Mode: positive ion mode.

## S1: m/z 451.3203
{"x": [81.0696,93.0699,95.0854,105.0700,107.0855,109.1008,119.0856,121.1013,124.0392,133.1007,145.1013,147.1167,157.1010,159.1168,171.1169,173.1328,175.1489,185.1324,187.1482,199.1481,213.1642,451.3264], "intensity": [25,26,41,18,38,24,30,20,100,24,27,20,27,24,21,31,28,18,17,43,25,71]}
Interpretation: By mass alone: 173.1328 C13H17+, 171.1169 C13H15+, 159.1168 C12H15+, 157.1010 C12H13+, 147.1167 C11H15+, 145.1013 C11H13+, 133.1007 C10H13+, 124.0392 C6H6NO2+, 121.1013 C9H13+, 119.0856 C9H11+, 109.1008 C8H13+, 107.0855 C8H11+, 105.0700 C8H9+, 95.0854 C7H11+, 93.0699 C7H9+, 81.0696 C6H9+. tR 270 s.

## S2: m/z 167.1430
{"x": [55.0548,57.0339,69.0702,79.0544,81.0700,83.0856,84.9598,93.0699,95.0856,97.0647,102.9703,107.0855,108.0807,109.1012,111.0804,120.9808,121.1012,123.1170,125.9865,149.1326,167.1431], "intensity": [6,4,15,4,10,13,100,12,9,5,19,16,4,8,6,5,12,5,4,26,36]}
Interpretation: The ion is C11H19O+. tR 266 s.

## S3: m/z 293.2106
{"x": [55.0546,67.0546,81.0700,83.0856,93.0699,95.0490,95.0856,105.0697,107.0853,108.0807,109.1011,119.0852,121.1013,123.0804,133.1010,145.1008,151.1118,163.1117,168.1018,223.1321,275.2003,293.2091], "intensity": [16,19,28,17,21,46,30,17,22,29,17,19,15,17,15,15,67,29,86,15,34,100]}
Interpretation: Mass differences fit H2O to 275.2003. By mass alone: 163.1117 C11H15O+, 151.1118 C10H15O+, 145.1008 C11H13+, 133.1010 C10H13+, 123.0804 C8H11O+, 121.1013 C9H13+, 119.0852 C9H11+, 109.1011 C8H13+, 107.0853 C8H11+, 105.0697 C8H9+, 95.0856 C7H11+, 95.0490 C6H7O+, 93.0699 C7H9+, 83.0856 C6H11+, 81.0700 C6H9+, 67.0546 C5H7+, 55.0546 C4H7+. tR 270 s.

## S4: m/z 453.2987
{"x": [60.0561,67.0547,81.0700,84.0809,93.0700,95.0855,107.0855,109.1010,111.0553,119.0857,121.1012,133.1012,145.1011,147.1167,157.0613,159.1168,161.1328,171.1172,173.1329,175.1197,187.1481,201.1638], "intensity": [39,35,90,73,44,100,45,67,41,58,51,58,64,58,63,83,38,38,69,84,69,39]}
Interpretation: By mass alone: 173.1329 C13H17+, 171.1172 C13H15+, 161.1328 C12H17+, 159.1168 C12H15+, 147.1167 C11H15+, 145.1011 C11H13+, 133.1012 C10H13+, 121.1012 C9H13+, 119.0857 C9H11+, 111.0553 C5H7N2O+, 109.1010 C8H13+, 107.0855 C8H11+, 95.0855 C7H11+, 93.0700 C7H9+, 84.0809 C5H10N+, 81.0700 C6H9+, 67.0547 C5H7+. tR 264 s.

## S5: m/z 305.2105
{"x": [55.0547,67.0545,69.0702,81.0701,83.0856,91.0542,93.0699,95.0854,105.0698,107.0855,109.1011,119.0855,121.1011,133.1010,145.1011,180.1017,181.1054,193.1221,277.1788,287.1624,287.1994,305.2109], "intensity": [8,11,9,16,11,8,16,17,8,15,11,12,10,10,8,100,15,9,8,12,10,37], "assignment": ["C4H7+","C5H7+","C5H9+","C6H9+","C6H11+","C7H7+","C7H9+","C7H11+","C8H9+","C8H11+","C8H13+","C9H11+","C9H13+","C10H13+","C11H13+","","","C12H17O2+","C17H25O3+","","C19H27O2+","C19H29O3+ precursor"]}
Interpretation: Best ion formula, uncertain: C19H29O3+. tR 268 s.

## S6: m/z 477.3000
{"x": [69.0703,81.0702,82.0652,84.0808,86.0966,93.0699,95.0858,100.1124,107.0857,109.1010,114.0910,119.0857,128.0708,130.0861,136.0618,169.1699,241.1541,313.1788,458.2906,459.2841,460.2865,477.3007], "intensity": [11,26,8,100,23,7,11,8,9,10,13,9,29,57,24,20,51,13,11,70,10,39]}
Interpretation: By mass alone: 169.1699 C10H21N2+, 136.0618 C5H6N5+, 130.0861 C6H12NO2+, 128.0708 C6H10NO2+, 119.0857 C9H11+, 109.1010 C8H13+, 107.0857 C8H11+, 100.1124 C6H14N+, 95.0858 C7H11+, 93.0699 C7H9+, 86.0966 C5H12N+, 84.0808 C5H10N+, 82.0652 C5H8N+, 81.0702 C6H9+, 69.0703 C5H9+. tR 267 s.

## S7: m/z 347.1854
{"x": [81.0702,93.0702,95.0858,105.0700,107.0859,109.1015,119.0861,131.0856,135.1170,145.1017,149.1329,180.1022,227.1801,230.0451,237.1647,255.1749,283.1695,301.1798,302.1821,329.1749,329.2133,347.1851], "intensity": [9,23,21,10,27,16,9,9,9,8,8,55,8,9,25,40,18,100,16,15,19,33], "assignment": ["C6H9+","C7H9+","C7H11+","C8H9+","C8H11+","C8H13+","C9H11+","C10H11+","C10H15+","C11H13+","C11H17+","","C17H23+","","C18H21+","C18H23O+","C19H23O2+","C19H25O3+","","C20H25O4+","","C20H27O5+ precursor"]}
Interpretation: Ion C20H27O5+, likely [M+H]+ of C20H26O5; structure open. tR 265 s.
Structure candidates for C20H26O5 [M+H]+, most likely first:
6% CC1(C(=O)O)CCCC2(C)C1CCC1(C)C3=C(CCC12)C(=O)OC3=O
4% CC1c2ccoc2CC2C1CCC1C(C)(C(=O)O)CCCC21C(=O)O
4% Fujenoic acid, C=C1CC2(C(=O)O)CC1CCC2C1(C)CCCC2(C)C(=O)OC(=O)C21
86% something else

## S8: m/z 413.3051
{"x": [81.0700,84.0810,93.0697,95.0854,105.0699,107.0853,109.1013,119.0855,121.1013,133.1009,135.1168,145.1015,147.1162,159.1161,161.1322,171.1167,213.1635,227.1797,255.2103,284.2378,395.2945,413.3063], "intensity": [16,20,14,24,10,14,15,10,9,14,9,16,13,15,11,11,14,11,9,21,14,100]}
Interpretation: Mass differences fit H2O to 395.2945. By mass alone: 171.1167 C13H15+, 161.1322 C12H17+, 159.1161 C12H15+, 147.1162 C11H15+, 145.1015 C11H13+, 135.1168 C10H15+, 133.1009 C10H13+, 121.1013 C9H13+, 119.0855 C9H11+, 109.1013 C8H13+, 107.0853 C8H11+, 105.0699 C8H9+, 95.0854 C7H11+, 93.0697 C7H9+, 84.0810 C5H10N+, 81.0700 C6H9+. tR 267 s.

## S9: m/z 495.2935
{"x": [81.0702,93.0700,95.0857,99.0439,107.0856,109.1013,125.0961,127.0391,135.0806,136.0757,145.1017,147.1168,159.1171,165.0545,182.0810,207.1178,239.1793,249.1636,267.1741,285.1844,303.1951,495.3000], "intensity": [15,12,12,31,16,13,18,8,13,19,22,22,12,24,34,12,17,35,100,92,74,22], "assignment": ["C6H9+","C7H9+","C7H11+","C5H7O2+","C8H11+","C8H13+","C8H13O+","C6H7O3+","C9H11O+","","C11H13+","C11H15+","C12H15+","C9H9O3+","","","C18H23+","C19H21+","C19H23O+","C19H25O2+","C19H27O3+","C27H43O8+ precursor"]}
Interpretation: Ion C27H43O8+, likely [M+H]+ of C27H42O8; structure open. This scan alone may not settle the call. tR 264 s.

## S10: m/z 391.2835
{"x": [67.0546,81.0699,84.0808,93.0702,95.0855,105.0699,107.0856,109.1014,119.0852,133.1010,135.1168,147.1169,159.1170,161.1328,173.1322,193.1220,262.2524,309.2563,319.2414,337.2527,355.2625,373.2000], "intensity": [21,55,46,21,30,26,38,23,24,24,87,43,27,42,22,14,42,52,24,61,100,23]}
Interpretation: Mass differences fit 2 H2O to 355.2625, 3 H2O to 337.2527. By mass alone: 173.1322 C13H17+, 161.1328 C12H17+, 159.1170 C12H15+, 147.1169 C11H15+, 135.1168 C10H15+, 133.1010 C10H13+, 119.0852 C9H11+, 109.1014 C8H13+, 107.0856 C8H11+, 105.0699 C8H9+, 95.0855 C7H11+, 93.0702 C7H9+, 84.0808 C5H10N+, 81.0699 C6H9+, 67.0546 C5H7+. tR 264 s.

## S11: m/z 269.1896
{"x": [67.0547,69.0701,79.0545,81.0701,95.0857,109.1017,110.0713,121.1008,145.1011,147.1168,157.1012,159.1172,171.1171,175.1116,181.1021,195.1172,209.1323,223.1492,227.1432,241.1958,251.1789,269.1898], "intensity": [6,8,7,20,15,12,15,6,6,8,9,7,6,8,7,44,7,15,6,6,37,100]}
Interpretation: Mass differences fit H2O to 251.1789, CO to 241.1958, C3H6 to 227.1432. By mass alone: 171.1171 C13H15+, 159.1172 C12H15+, 157.1012 C12H13+, 147.1168 C11H15+, 145.1011 C11H13+, 121.1008 C9H13+, 109.1017 C8H13+, 95.0857 C7H11+, 81.0701 C6H9+, 79.0545 C6H7+, 69.0701 C5H9+, 67.0547 C5H7+. tR 264 s.

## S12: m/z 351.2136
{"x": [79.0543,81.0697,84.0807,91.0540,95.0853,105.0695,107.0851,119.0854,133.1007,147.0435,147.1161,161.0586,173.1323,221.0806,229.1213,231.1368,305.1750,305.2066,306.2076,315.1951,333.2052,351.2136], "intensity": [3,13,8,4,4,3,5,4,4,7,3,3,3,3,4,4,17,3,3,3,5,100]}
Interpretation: By mass alone: 173.1323 C13H17+, 147.1161 C11H15+, 133.1007 C10H13+, 119.0854 C9H11+, 107.0851 C8H11+, 105.0695 C8H9+, 95.0853 C7H11+, 91.0540 C7H7+, 84.0807 C5H10N+, 81.0697 C6H9+, 79.0543 C6H7+. tR 269 s.

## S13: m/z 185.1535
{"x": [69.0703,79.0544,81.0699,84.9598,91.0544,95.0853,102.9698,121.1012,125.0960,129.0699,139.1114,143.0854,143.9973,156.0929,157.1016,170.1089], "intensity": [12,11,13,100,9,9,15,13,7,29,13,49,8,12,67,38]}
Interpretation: Ion C11H21O2+, likely [M+H]+ of C11H20O2; structure open. Much of the strong signal is not assigned to this ion. tR 267 s.

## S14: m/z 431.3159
{"x": [81.0701,93.0699,95.0855,105.0698,107.0855,118.0862,119.0854,121.1010,133.1011,144.1018,145.1012,146.0270,147.1165,159.1167,171.1167,173.1318,199.1481,213.1639,227.1795,302.1959,413.3050,414.3094], "intensity": [14,12,20,11,17,11,13,12,13,16,16,38,13,18,11,11,12,16,15,12,100,14], "assignment": ["C6H9+","C7H9+","C7H11+","C8H9+","C8H11+","","C9H11+","C9H13+","C10H13+","","C11H13+","","C11H15+","C12H15+","C13H15+","C13H17+","C15H19+","C16H21+","C17H23+","","C27H41O3+",""]}
Interpretation: Likely CC(CCCC(CO)C(=O)O)C1CCC2C3C(O)CC4CC(O)CCC4(C)C3CC(O)C12C or a close isomer (C27H46O6, [M+H-2H2O]+). tR 264 s.
Structure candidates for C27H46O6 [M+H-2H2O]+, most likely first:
31% CC(CCCC(CO)C(=O)O)C1CCC2C3C(O)CC4CC(O)CCC4(C)C3CC(O)C12C
7% CC(CCC(O)C(C)C(=O)O)C1CCC2C3C(O)CC4CC(O)CCC4(C)C3CC(O)C12C
4% CC(CC(O)CC(C)C1CCC2C3C(O)CC4CC(O)CCC4(C)C3CC(O)C12C)C(=O)O
58% something else

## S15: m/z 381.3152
{"x": [81.0700,93.0699,95.0854,105.0698,107.0855,109.1012,119.0856,121.1011,133.1012,145.0066,145.1009,147.1167,159.1169,170.9858,173.1323,213.1639,227.1798,241.1949,253.1954,255.2104,363.3044,381.3149], "intensity": [14,10,14,11,13,19,8,9,9,47,16,8,16,12,8,13,11,8,8,10,9,100], "assignment": ["C6H9+","C7H9+","C7H11+","C8H9+","C8H11+","C8H13+","C9H11+","C9H13+","C10H13+","","C11H13+","C11H15+","C12H15+","","C13H17+","C16H21+","C17H23+","C18H25+","C19H25+","C19H27+","C27H39+","C27H41O+ precursor"]}
Interpretation: The ion is C27H41O+. tR 265 s.

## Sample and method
Source: Mus musculus
Instrument: Q Exactive
Preparation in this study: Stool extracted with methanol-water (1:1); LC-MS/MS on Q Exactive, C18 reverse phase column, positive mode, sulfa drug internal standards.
Sleep: ad libitum
Method: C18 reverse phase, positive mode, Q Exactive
Extract: methanol-water (1:1)
Time: surgery
Latitude and longitude as deposited: 42.06 N, 87.67 W
Material: stool
Treatment: BBS (control)
Strain: C57BL/6N
Dataset: ONR Primary - Stool
Keywords: sleep, GNPS, ONR, Stool, Metabolomics
